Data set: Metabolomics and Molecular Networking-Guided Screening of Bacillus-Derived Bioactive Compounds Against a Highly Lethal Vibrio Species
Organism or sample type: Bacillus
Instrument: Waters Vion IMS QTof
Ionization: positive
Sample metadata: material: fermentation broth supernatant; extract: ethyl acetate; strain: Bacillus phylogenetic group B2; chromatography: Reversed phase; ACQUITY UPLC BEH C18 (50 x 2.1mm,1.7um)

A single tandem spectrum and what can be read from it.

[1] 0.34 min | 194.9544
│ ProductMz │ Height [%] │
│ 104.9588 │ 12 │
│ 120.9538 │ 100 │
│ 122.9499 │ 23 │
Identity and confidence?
Likely inorganic or metal-containing ion. Estimated probability 0.80.
